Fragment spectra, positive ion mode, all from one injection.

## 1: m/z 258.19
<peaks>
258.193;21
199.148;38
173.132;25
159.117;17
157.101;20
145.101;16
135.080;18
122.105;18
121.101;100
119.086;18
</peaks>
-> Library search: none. No confident formula. Elutes at 265 s.

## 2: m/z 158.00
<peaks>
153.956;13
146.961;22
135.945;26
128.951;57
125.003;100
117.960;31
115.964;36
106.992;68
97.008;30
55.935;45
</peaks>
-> Reads as inorganic or metal-containing ion. Elutes at 265 s.

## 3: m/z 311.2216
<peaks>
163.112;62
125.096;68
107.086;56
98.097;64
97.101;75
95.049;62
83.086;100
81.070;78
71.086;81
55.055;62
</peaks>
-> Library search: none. No confident formula. Fragments with one fitting formula: 163.112 C11H15O+, 125.096 C8H13O+, 98.097 C6H12N+, 97.101 C7H13+, 95.049 C6H7O+, 83.086 C6H11+, 81.070 C6H9+, 71.086 C5H11+. Elutes at 266 s.

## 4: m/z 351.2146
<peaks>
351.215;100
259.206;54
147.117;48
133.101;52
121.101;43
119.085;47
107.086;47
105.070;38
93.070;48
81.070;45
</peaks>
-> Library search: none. No confident formula. Fragments with one fitting formula: 147.117 C11H15+, 119.085 C9H11+, 107.086 C8H11+, 105.070 C8H9+, 93.070 C7H9+, 81.070 C6H9+. Elutes at 266 s.

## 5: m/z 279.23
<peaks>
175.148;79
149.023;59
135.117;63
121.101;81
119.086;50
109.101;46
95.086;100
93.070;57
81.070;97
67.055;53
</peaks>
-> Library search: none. No confident formula. Fragments with one fitting formula: 119.086 C9H11+, 67.055 C5H7+. Elutes at 268 s.

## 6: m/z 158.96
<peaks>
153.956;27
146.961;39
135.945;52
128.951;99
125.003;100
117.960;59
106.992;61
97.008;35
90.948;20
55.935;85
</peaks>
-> Reads as inorganic or metal-containing ion. Elutes at 269 s.

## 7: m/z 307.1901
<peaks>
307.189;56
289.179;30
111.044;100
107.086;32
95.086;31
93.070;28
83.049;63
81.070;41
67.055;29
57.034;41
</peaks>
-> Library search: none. No confident formula. Fragments with one fitting formula: 111.044 C6H7O2+, 107.086 C8H11+, 95.086 C7H11+, 93.070 C7H9+, 83.049 C5H7O+, 81.070 C6H9+, 67.055 C5H7+. Elutes at 269 s.

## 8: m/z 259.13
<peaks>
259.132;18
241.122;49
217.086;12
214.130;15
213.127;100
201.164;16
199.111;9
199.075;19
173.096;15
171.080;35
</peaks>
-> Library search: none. No confident formula. Elutes at 270 s.

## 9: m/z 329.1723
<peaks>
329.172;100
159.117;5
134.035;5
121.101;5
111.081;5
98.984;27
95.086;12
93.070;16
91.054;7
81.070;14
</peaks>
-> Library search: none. No confident formula. Fragments with one fitting formula: 159.117 C12H15+, 134.035 C6H4N3O+, 111.081 C7H11O+, 95.086 C7H11+, 93.070 C7H9+, 91.054 C7H7+, 81.070 C6H9+. Elutes at 270 s.

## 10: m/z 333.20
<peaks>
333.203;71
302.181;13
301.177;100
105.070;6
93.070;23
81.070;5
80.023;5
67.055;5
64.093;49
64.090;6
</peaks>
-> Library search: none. No confident formula. Fragments with one fitting formula: 105.070 C8H9+, 93.070 C7H9+, 81.070 C6H9+, 67.055 C5H7+. Elutes at 270 s.

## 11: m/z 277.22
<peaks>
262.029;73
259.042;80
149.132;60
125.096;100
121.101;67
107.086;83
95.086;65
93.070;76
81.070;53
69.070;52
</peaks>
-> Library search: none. No confident formula. Fragments with one fitting formula: 69.070 C5H9+. Elutes at 271 s.

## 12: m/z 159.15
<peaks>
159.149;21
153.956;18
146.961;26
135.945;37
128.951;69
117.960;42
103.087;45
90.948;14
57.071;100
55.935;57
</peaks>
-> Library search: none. No confident formula. Fragments with one fitting formula: 103.087 C4H11N2O+. Elutes at 271 s.

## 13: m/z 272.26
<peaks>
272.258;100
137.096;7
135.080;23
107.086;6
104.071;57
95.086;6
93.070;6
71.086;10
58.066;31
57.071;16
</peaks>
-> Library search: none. No confident formula. Fragments with one fitting formula: 104.071 C4H10NO2+, 71.086 C5H11+. Elutes at 272 s.

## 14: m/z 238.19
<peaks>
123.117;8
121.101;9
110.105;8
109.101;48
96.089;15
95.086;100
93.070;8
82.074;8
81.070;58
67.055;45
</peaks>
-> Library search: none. No confident formula. Fragments with one fitting formula: 123.117 C9H15+, 109.101 C8H13+, 95.086 C7H11+, 93.070 C7H9+, 81.070 C6H9+, 67.055 C5H7+. Elutes at 272 s.

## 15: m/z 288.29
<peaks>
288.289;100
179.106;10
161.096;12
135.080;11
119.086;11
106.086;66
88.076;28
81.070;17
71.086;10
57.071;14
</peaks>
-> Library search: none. No confident formula. Fragments with one fitting formula: 106.086 C4H12NO2+, 88.076 C4H10NO+, 81.070 C6H9+, 71.086 C5H11+. Elutes at 273 s.

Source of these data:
Sample origin: Euphorbiaceae
Mass spectrometer: Q-Exactive Plus
Preparation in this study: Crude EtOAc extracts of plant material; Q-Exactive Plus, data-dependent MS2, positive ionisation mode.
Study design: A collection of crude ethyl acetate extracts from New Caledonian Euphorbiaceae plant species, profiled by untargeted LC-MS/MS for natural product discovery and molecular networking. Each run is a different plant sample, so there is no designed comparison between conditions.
Material: plant crude extract
Setting: New Caledonia
Method: Q-Exactive Plus, ddMS2, positive mode
Extract: ethyl acetate
Title: New Caledonian Euphorbiaceae part1
